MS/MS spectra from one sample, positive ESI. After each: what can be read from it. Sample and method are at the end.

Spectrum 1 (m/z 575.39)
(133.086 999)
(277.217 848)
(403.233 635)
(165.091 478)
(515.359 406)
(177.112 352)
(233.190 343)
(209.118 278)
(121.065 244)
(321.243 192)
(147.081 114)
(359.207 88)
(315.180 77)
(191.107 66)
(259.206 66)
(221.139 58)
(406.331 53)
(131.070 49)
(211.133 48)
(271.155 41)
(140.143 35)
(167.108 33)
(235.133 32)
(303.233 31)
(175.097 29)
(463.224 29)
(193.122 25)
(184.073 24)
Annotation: By mass alone: 133.086 C6H13O3+. No formula scored well. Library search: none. Retention time: 12.5 min.

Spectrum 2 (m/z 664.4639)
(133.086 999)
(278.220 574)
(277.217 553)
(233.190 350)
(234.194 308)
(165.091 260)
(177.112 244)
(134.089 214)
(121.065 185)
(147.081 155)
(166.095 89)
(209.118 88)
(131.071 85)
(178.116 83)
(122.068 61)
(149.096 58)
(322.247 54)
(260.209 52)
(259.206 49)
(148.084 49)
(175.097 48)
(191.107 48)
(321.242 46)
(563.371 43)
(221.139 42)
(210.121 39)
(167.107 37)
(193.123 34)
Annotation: By mass alone: 131.071 C6H11O3+. No formula scored well. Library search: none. Retention time: 11.9 min.

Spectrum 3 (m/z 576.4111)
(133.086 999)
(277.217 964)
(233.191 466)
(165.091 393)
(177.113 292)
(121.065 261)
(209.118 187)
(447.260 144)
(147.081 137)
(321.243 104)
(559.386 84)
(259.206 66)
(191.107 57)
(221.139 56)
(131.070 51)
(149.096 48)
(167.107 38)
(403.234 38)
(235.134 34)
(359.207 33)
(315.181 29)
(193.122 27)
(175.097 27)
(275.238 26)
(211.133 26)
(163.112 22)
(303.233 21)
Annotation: By mass alone: 133.086 C6H13O3+, 131.070 C6H11O3+, 121.065 C8H9O+. No formula scored well. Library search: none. Retention time: 12.0 min.

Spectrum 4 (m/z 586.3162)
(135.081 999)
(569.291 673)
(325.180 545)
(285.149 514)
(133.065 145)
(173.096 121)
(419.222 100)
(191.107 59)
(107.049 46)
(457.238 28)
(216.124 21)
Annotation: By mass alone: 135.081 C9H11O+. No formula scored well. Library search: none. Retention time: 12.2 min.

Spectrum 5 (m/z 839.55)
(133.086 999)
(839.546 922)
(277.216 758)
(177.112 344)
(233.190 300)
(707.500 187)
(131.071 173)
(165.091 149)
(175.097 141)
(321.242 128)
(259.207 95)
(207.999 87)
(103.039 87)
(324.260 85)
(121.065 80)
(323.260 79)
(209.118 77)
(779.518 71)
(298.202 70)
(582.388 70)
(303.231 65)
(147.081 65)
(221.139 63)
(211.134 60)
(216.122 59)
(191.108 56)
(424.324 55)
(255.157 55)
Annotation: By mass alone: 133.086 C6H13O3+, 131.071 C6H11O3+, 121.065 C8H9O+, 103.039 C4H7O3+. No formula scored well. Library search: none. Retention time: 12.1 min.

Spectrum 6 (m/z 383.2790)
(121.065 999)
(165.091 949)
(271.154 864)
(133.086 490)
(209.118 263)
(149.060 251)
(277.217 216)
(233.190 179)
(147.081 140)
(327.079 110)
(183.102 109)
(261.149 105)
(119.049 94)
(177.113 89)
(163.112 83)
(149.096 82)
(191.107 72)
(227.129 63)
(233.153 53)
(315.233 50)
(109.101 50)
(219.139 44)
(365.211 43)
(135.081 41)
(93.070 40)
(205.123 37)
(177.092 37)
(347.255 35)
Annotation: By mass alone: 133.086 C6H13O3+. No formula scored well. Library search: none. Retention time: 12.5 min.

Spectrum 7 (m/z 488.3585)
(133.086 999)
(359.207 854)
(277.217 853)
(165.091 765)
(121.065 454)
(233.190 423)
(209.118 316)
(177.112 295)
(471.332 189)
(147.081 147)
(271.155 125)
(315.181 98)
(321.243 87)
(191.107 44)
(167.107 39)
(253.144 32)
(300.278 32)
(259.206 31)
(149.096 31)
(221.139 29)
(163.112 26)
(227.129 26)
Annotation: By mass alone: 133.086 C6H13O3+. No formula scored well. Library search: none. Retention time: 12.2 min.

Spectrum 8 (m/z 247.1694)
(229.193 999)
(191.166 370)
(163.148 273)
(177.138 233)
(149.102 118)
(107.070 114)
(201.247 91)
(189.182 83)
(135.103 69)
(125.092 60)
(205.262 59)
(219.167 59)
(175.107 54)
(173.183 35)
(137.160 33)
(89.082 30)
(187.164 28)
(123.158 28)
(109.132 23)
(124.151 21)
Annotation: By mass alone: 163.148 C12H19+. No formula scored well. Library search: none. Retention time: 12.6 min.

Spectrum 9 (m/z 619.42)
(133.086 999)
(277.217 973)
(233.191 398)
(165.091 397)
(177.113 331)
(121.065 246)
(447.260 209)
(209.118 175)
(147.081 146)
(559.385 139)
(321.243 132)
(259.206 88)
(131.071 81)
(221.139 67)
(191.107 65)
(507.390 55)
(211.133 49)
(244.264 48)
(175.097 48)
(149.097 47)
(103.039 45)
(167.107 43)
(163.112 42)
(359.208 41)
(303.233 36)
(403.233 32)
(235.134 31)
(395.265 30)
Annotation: By mass alone: 133.086 C6H13O3+, 131.071 C6H11O3+. No formula scored well. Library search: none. Retention time: 12.4 min.

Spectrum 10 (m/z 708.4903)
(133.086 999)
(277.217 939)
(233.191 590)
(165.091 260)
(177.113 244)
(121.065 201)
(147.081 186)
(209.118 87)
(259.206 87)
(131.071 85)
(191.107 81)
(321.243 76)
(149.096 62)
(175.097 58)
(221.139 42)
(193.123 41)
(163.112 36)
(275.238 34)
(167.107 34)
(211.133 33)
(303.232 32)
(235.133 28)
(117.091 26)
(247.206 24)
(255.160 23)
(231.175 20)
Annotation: By mass alone: 149.096 C10H13O+, 133.086 C6H13O3+, 131.071 C6H11O3+, 121.065 C8H9O+. No formula scored well. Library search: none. Retention time: 12.0 min.

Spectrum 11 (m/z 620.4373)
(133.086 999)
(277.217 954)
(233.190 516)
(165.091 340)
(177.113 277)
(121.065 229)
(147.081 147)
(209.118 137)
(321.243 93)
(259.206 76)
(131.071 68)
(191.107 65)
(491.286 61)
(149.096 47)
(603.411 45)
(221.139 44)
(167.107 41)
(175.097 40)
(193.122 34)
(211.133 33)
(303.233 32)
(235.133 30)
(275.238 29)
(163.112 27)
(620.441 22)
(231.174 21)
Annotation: By mass alone: 133.086 C6H13O3+, 131.071 C6H11O3+. No formula scored well. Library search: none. Retention time: 12.2 min.

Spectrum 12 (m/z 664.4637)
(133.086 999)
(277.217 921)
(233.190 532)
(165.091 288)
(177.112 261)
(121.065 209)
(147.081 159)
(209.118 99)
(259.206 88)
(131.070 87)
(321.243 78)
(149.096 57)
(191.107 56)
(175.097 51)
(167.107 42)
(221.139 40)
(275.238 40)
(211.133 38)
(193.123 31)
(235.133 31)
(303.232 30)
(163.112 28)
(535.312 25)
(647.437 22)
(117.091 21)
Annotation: By mass alone: 133.086 C6H13O3+. No formula scored well. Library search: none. Retention time: 12.4 min.

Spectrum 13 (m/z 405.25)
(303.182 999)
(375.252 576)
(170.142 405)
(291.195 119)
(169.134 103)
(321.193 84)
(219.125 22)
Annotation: No formula scored well. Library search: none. Retention time: 12.0 min.

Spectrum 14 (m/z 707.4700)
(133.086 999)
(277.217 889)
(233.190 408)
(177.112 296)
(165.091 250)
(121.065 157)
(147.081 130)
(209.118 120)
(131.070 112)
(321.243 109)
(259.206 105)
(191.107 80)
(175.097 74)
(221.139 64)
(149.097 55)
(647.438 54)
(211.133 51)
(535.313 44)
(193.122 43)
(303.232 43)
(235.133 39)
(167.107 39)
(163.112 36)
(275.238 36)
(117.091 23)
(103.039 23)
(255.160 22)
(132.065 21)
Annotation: By mass alone: 149.097 C10H13O+, 133.086 C6H13O3+. No formula scored well. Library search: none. Retention time: 12.4 min.

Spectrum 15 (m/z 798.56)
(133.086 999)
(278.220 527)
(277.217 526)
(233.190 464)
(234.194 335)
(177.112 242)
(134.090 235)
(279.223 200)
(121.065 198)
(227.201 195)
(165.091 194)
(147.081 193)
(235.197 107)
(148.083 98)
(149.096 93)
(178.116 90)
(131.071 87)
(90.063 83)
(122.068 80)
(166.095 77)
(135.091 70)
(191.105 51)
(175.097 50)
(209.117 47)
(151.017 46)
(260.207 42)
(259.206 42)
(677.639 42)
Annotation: By mass alone: 133.086 C6H13O3+, 131.071 C6H11O3+. No formula scored well. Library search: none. Retention time: 12.3 min.

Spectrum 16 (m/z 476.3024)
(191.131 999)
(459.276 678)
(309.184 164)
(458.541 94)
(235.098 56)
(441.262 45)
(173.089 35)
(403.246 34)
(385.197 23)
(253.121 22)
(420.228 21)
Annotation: No formula scored well. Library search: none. Retention time: 11.9 min.

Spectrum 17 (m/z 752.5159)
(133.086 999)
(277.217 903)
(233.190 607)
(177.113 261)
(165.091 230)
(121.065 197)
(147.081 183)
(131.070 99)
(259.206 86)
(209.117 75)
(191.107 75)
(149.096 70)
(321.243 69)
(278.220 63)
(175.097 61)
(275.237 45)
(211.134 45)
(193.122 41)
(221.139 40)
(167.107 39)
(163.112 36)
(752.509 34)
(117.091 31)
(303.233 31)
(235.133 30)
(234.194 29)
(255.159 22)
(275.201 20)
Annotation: By mass alone: 133.086 C6H13O3+. No formula scored well. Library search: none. Retention time: 12.2 min.

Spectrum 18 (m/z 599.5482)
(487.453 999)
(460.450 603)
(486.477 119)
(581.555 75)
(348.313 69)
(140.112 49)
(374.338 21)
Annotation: No formula scored well. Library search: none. Retention time: 12.2 min.

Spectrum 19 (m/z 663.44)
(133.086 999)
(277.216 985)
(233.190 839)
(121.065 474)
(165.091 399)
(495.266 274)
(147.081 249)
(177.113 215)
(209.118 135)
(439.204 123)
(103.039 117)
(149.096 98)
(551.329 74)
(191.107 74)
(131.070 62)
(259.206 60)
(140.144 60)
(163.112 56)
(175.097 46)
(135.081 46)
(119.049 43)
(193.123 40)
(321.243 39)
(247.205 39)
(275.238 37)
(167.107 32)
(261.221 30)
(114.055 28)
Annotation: By mass alone: 149.096 C10H13O+, 140.144 C9H18N+, 133.086 C6H13O3+, 103.039 C4H7O3+. No formula scored well. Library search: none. Retention time: 12.5 min.

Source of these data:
Species: Homo sapiens
Mass spectrometer: LTQ Orbitrap Velos
Material: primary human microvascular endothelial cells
Time: 36 h
Extract: MPLEx chloroform phase (lipids)
Method: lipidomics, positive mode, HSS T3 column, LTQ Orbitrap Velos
Treatment: mock infection
Title: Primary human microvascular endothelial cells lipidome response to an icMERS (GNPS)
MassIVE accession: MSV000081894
